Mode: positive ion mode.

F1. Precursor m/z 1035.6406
Vs (50-100%):
1035.6324 [C52H97N2O14P2+ (precursor)]
S (15-50%):
606.2949 [C28H50NO9P2+]
M (4-15%):
516.3099	542.3206	547.2211	582.2967 [C26H50NO9P2+]	614.1763 [C23H38NO14P2+]
W (0-4%):
473.2012	483.2540	523.2158	534.2717	545.3433	555.1718	567.3254	590.3227	597.1630	614.2724	614.4036	674.2443
Result: Best ion formula, uncertain: C52H97N2O14P2+. Another ion of the same compound would help confirm this. Observed at 1.2 min.

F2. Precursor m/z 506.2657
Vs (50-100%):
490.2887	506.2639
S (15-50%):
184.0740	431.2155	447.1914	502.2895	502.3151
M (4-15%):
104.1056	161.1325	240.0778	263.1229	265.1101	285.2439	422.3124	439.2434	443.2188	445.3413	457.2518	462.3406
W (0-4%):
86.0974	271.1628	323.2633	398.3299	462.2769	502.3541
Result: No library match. No confident formula. Precursor loses C3H9N to 447.1914. Fragments with one fitting formula: 161.1325 C12H17+. Observed at 1.1 min.

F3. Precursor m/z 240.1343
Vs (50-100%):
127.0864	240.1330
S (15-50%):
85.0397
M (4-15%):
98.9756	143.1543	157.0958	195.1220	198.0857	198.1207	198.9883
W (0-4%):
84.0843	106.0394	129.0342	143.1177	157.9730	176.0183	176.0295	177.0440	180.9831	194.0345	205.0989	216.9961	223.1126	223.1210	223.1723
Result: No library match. Formula candidates: C11H18N3O3+ (score 0.17, explains 41%). Fragments with one fitting formula: 85.0397 C3H5N2O+. Observed at 0.1 min.

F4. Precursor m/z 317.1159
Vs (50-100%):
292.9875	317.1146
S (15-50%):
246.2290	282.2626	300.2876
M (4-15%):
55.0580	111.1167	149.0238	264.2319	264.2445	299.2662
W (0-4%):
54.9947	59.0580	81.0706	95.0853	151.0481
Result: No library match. No confident formula. Fragments with one fitting formula: 111.1167 C8H15+, 95.0853 C7H11+, 81.0706 C6H9+. Observed at 1.2 min.

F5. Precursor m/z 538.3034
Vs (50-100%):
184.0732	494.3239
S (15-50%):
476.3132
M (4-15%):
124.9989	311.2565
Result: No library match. Formula candidates: C25H50NO7P2+ (score 0.16, explains 94%). Observed at 1.2 min.

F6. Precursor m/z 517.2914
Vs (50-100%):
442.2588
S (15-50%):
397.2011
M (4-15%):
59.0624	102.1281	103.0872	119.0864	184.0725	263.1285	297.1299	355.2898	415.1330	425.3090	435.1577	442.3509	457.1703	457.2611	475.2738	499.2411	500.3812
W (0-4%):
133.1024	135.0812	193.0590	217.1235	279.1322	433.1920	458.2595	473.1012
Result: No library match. No confident formula. Precursor loses C2H5NO2 to 442.2588. Fragments with one fitting formula: 119.0864 C9H11+, 103.0872 C4H11N2O+, 102.1281 C6H16N+. Observed at 1.0 min.

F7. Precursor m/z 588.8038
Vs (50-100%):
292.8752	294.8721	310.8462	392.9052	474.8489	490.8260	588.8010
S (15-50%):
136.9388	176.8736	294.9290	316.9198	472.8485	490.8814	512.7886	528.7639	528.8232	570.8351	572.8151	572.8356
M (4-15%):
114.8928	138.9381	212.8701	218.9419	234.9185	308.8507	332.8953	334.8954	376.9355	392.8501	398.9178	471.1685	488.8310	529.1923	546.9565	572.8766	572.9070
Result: Reads as inorganic or metal-containing ion. Observed at 0.4 min.

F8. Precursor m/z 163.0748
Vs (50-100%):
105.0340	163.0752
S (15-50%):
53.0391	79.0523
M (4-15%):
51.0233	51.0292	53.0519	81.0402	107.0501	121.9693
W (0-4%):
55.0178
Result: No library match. Formula candidates: C10H11O2+ (score 0.80, explains 58%). Under C10H11O2+: peaks explained: 107.0501 C7H7O+, 105.0340 C7H5O+, 53.0391 C4H5+, 51.0233 C4H3+. Observed at 0.5 min.

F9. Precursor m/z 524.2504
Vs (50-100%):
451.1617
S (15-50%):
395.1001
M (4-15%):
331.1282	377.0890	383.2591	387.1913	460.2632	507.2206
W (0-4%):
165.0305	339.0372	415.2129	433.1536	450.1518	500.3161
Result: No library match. No confident formula. Observed at 1.0 min.

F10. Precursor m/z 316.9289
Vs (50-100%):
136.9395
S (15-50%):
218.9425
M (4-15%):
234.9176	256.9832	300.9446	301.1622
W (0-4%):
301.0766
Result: Reads as inorganic or metal-containing ion. Observed at 0.5 min.

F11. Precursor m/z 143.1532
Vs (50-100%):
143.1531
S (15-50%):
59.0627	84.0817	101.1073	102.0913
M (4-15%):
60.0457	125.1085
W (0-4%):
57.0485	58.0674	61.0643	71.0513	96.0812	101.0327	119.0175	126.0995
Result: Ion C8H19N2+, likely [M+H]+ of C8H18N2; structure open. Observed at 0.1 min.

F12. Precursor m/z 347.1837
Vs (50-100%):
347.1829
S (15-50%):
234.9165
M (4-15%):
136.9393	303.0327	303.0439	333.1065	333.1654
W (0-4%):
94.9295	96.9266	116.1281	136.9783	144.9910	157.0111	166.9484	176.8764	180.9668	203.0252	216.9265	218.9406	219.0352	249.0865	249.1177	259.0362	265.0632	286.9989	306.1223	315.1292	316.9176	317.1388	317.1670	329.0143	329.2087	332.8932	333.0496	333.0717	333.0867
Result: Best ion formula, uncertain: C20H27O5+. May be an in-source fragment. Observed at 0.5 min.

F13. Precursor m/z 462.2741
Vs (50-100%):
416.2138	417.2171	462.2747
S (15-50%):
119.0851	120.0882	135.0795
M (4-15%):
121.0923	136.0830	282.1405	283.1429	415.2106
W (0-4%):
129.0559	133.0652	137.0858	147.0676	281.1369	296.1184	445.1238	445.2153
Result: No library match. No confident formula. Precursor loses C2H7N to 417.2171. Fragments with one fitting formula: 119.0851 C9H11+. Observed at 0.8 min.

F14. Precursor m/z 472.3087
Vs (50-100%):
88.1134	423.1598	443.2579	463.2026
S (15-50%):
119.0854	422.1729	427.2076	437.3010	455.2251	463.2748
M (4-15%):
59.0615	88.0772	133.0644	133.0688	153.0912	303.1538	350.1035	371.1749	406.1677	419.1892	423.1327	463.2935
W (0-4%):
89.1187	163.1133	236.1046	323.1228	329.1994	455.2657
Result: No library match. No confident formula. Fragments with one fitting formula: 119.0854 C9H11+, 59.0615 C2H7N2+. Observed at 1.0 min.

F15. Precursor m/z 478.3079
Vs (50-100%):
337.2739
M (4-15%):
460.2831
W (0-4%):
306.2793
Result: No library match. Formula candidates: C27H45NO4P+ (score 0.13, explains 77%). Observed at 1.3 min.

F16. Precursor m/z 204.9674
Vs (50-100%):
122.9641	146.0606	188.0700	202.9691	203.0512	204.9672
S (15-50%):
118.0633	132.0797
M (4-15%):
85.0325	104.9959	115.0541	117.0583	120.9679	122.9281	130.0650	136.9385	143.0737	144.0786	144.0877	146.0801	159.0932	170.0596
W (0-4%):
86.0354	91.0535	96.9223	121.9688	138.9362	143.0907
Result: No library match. No confident formula. Observed at 0.4 min.

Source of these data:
Sample origin: Mus musculus
Sample: material: plasma; treatment: maternal Mediterranean high-fat diet, no BPA; time: 10 months
Title: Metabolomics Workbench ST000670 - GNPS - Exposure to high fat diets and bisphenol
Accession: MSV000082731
